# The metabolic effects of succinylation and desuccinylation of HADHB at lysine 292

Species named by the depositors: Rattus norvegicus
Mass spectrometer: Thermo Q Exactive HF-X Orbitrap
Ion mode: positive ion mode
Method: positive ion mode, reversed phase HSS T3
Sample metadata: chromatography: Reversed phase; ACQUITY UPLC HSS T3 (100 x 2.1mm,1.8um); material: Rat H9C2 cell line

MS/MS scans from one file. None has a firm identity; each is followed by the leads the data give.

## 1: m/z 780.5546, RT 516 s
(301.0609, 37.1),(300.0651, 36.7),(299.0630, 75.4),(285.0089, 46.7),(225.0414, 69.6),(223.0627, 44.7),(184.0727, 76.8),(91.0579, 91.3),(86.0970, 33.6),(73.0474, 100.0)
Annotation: Fragments with one fitting formula: 86.0970 C5H12N+. Formula: undetermined. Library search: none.

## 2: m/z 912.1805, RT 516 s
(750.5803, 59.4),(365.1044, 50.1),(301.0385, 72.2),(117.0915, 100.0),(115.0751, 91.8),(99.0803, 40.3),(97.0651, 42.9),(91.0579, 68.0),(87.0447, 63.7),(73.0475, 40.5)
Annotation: Fragments with one fitting formula: 117.0915 C6H13O2+, 97.0651 C6H9O+, 87.0447 C4H7O2+. Formula: undetermined. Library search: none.

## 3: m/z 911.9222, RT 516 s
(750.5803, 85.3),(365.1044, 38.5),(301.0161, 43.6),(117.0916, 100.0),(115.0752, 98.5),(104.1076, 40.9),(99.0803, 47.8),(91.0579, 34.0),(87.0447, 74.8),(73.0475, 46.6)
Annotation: Fragments with one fitting formula: 117.0916 C6H13O2+, 104.1076 C5H14NO+, 87.0447 C4H7O2+. Commonly read as 104.1076 (choline), though other structures fit. Formula: undetermined. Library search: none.

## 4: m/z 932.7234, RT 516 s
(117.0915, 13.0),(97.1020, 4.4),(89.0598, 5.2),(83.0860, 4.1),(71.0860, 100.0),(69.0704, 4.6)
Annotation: Fragments with one fitting formula: 117.0915 C6H13O2+, 89.0598 C4H9O2+, 71.0860 C5H11+. Formula: undetermined. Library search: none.

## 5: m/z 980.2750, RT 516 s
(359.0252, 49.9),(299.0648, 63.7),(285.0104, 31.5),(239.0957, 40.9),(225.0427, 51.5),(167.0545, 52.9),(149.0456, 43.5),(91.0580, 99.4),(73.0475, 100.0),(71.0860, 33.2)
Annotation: Fragments with one fitting formula: 71.0860 C5H11+. Formula: undetermined. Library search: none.

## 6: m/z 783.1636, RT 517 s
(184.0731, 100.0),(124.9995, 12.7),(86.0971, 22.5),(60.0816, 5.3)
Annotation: Fragments with one fitting formula: 86.0971 C5H12N+, 60.0816 C3H10N+. Formula: undetermined. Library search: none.

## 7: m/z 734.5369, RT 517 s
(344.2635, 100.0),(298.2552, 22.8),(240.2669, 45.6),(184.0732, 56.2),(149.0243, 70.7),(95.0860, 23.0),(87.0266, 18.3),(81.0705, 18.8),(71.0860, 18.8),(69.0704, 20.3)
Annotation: Fragments with one fitting formula: 95.0860 C7H11+, 81.0705 C6H9+, 71.0860 C5H11+, 69.0704 C5H9+. Formula: undetermined. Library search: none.

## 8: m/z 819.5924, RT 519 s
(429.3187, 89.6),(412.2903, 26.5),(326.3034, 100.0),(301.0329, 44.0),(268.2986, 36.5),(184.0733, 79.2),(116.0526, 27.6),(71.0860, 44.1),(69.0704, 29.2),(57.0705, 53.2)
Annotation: Fragments with one fitting formula: 71.0860 C5H11+, 69.0704 C5H9+, 57.0705 C4H9+. Formula: undetermined. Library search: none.

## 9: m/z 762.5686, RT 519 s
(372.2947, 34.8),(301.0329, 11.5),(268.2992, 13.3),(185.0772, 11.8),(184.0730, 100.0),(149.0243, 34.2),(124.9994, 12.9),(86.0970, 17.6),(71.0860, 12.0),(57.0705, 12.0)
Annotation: Fragments with one fitting formula: 86.0970 C5H12N+, 71.0860 C5H11+, 57.0705 C4H9+. Formula: undetermined. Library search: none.

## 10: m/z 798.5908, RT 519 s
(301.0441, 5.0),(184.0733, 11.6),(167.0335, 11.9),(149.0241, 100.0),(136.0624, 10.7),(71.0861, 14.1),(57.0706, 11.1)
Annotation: Fragments with one fitting formula: 71.0861 C5H11+, 57.0706 C4H9+. Formula: undetermined. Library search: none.

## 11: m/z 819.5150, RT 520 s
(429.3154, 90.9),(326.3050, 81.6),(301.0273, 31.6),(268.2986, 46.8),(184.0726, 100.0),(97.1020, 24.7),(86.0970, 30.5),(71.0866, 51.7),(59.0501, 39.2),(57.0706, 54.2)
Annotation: Fragments with one fitting formula: 97.1020 C7H13+, 86.0970 C5H12N+, 57.0706 C4H9+. Formula: undetermined. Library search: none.

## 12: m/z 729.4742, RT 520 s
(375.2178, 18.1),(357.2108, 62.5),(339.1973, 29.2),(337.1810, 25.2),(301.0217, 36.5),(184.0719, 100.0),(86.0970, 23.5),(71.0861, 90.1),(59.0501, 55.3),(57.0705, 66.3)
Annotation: Fragments with one fitting formula: 86.0970 C5H12N+, 71.0861 C5H11+, 57.0705 C4H9+. Formula: undetermined. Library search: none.

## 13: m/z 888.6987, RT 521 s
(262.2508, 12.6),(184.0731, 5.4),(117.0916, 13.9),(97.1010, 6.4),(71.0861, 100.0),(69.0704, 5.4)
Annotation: Fragments with one fitting formula: 117.0916 C6H13O2+, 97.1010 C7H13+, 71.0861 C5H11+, 69.0704 C5H9+. Formula: undetermined. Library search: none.

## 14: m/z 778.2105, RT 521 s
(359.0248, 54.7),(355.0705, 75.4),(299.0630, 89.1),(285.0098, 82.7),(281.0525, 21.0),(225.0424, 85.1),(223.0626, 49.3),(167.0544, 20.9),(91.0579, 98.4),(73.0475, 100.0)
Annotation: Formula: undetermined. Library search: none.

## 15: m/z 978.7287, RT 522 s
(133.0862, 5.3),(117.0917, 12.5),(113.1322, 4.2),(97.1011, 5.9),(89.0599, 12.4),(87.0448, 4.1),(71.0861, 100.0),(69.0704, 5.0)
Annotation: Fragments with one fitting formula: 133.0862 C6H13O3+, 117.0917 C6H13O2+, 97.1011 C7H13+, 89.0599 C4H9O2+, 71.0861 C5H11+. Formula: undetermined. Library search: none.

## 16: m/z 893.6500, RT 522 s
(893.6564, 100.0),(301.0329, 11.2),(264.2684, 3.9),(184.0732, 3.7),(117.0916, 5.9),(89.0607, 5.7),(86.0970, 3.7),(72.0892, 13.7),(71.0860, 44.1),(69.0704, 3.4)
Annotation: Fragments with one fitting formula: 117.0916 C6H13O2+, 86.0970 C5H12N+, 71.0860 C5H11+, 69.0704 C5H9+. Formula: undetermined. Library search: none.

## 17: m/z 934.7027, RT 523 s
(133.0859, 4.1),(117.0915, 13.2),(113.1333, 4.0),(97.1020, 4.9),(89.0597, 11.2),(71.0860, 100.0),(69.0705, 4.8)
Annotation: Fragments with one fitting formula: 117.0915 C6H13O2+, 89.0597 C4H9O2+, 71.0860 C5H11+. Formula: undetermined. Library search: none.

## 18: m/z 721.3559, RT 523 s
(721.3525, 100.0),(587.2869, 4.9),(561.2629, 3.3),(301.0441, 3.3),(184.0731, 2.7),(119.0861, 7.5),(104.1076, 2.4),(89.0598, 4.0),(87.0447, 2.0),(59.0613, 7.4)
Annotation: Fragments with one fitting formula: 119.0861 C9H11+, 104.1076 C5H14NO+, 89.0598 C4H9O2+, 87.0447 C4H7O2+. Commonly read as 104.1076 (choline), 89.0598 (polyethylene glycol unit), though other structures fit. Formula: undetermined. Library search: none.

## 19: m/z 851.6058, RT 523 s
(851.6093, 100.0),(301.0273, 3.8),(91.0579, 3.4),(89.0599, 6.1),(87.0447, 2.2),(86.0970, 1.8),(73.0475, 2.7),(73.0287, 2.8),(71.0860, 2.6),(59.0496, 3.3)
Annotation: Fragments with one fitting formula: 89.0599 C4H9O2+, 87.0447 C4H7O2+, 73.0287 C3H5O2+, 71.0860 C5H11+, 59.0496 C3H7O+. Commonly read as 89.0599 (polyethylene glycol unit), though other structures fit. Formula: undetermined. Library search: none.

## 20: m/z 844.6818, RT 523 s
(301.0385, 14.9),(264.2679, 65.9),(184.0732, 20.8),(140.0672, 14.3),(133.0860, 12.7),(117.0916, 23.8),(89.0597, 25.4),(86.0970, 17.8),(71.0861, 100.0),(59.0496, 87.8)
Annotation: Fragments with one fitting formula: 117.0916 C6H13O2+, 89.0597 C4H9O2+, 86.0970 C5H12N+, 71.0861 C5H11+, 59.0496 C3H7O+. Commonly read as 89.0597 (polyethylene glycol unit), though other structures fit. Formula: undetermined. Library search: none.

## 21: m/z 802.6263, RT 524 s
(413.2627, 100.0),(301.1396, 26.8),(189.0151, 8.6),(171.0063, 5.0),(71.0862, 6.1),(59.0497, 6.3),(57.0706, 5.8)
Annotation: Fragments with one fitting formula: 71.0862 C5H11+, 59.0497 C3H7O+, 57.0706 C4H9+. Formula: undetermined. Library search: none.

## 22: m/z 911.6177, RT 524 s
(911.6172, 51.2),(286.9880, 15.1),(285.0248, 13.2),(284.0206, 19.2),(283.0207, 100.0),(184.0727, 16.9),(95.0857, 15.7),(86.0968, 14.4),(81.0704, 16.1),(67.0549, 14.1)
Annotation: Fragments with one fitting formula: 95.0857 C7H11+, 86.0968 C5H12N+, 81.0704 C6H9+, 67.0549 C5H7+. Formula: undetermined. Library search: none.

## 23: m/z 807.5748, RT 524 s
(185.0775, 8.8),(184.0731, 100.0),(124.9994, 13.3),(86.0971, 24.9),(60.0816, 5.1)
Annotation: A weak lead: PC 38:6, C46H80NO8P, [M+H]+. The selected precursor is its M+1 isotope peak. (p = 0.68)

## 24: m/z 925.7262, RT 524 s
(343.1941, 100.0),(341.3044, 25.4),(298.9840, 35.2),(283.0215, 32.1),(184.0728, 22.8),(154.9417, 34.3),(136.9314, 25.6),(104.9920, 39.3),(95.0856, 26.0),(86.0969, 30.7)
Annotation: Fragments with one fitting formula: 95.0856 C7H11+, 86.0969 C5H12N+. Formula: undetermined. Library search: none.

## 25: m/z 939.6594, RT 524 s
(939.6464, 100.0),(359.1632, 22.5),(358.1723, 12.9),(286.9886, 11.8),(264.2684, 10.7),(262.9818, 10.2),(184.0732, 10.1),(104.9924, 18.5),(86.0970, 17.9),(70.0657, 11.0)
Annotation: Fragments with one fitting formula: 86.0970 C5H12N+, 70.0657 C4H8N+. Commonly read as 70.0657 (proline immonium), though other structures fit. Formula: undetermined. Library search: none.

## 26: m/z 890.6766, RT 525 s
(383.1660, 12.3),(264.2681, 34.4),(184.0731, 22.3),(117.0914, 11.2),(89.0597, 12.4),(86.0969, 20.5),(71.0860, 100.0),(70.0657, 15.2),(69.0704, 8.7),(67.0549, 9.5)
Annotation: Best ion formula, uncertain: C45H96NO15+. This spectrum alone may not be enough to confirm it. (p = 0.50)

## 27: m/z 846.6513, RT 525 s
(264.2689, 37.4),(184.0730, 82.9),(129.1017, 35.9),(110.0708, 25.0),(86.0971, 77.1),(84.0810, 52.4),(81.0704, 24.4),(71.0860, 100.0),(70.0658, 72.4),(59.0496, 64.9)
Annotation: Fragments with one fitting formula: 86.0971 C5H12N+, 84.0810 C5H10N+, 71.0860 C5H11+, 70.0658 C4H8N+, 59.0496 C3H7O+. Commonly read as 84.0810 (lysine or pipecolate immonium), 70.0658 (proline immonium), though other structures fit. Formula: undetermined. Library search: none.

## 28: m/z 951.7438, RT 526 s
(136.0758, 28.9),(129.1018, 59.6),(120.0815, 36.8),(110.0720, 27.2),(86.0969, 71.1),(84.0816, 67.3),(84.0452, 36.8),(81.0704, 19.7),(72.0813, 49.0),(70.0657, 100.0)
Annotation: Fragments with one fitting formula: 86.0969 C5H12N+, 84.0816 C5H10N+, 84.0452 C4H6NO+, 72.0813 C4H10N+, 70.0657 C4H8N+. Commonly read as 84.0816 (lysine or pipecolate immonium), 84.0452 (glutamate or glutamine fragment), 70.0657 (proline immonium), though other structures fit. Formula: undetermined. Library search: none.

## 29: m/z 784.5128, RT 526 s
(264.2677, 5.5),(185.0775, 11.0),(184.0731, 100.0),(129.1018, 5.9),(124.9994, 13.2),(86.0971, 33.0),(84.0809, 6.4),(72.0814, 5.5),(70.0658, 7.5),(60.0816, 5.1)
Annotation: Likely formula C42H74NO10P ([M+H]+, ion C42H75NO10P+). Likely class: Glycerophospholipids. (p = 0.94)

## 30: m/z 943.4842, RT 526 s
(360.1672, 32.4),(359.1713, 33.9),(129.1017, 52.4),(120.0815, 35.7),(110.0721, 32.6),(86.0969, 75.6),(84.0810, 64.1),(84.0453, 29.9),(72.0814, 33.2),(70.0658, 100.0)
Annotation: Fragments with one fitting formula: 86.0969 C5H12N+, 84.0810 C5H10N+, 72.0814 C4H10N+, 70.0658 C4H8N+. Commonly read as 84.0810 (lysine or pipecolate immonium), 70.0658 (proline immonium), though other structures fit. Formula: undetermined. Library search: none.

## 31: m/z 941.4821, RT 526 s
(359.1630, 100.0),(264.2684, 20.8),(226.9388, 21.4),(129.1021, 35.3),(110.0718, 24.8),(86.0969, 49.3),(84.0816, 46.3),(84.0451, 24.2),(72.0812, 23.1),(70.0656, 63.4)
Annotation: Fragments with one fitting formula: 86.0969 C5H12N+, 84.0816 C5H10N+, 84.0451 C4H6NO+, 72.0812 C4H10N+, 70.0656 C4H8N+. Commonly read as 84.0816 (lysine or pipecolate immonium), 84.0451 (glutamate or glutamine fragment), 70.0656 (proline immonium), though other structures fit. Formula: undetermined. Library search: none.

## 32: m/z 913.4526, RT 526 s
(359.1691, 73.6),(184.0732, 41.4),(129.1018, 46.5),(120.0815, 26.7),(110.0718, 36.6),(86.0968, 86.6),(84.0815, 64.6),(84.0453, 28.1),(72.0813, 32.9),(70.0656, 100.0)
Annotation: Fragments with one fitting formula: 86.0968 C5H12N+, 84.0815 C5H10N+, 72.0813 C4H10N+, 70.0656 C4H8N+. Commonly read as 84.0815 (lysine or pipecolate immonium), 70.0656 (proline immonium), though other structures fit. Formula: undetermined. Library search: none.

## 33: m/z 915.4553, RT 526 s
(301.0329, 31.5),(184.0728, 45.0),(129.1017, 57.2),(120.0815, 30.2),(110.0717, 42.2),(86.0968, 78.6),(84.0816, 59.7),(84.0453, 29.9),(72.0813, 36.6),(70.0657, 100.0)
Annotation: Fragments with one fitting formula: 86.0968 C5H12N+, 84.0816 C5H10N+, 72.0813 C4H10N+, 70.0657 C4H8N+. Commonly read as 84.0816 (lysine or pipecolate immonium), 70.0657 (proline immonium), though other structures fit. Formula: undetermined. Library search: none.

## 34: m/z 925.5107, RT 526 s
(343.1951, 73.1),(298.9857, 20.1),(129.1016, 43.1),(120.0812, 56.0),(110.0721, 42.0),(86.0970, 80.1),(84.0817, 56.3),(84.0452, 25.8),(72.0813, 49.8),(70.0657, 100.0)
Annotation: Fragments with one fitting formula: 86.0970 C5H12N+, 84.0452 C4H6NO+, 72.0813 C4H10N+, 70.0657 C4H8N+. Commonly read as 84.0452 (glutamate or glutamine fragment), 70.0657 (proline immonium), though other structures fit. Formula: undetermined. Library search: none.
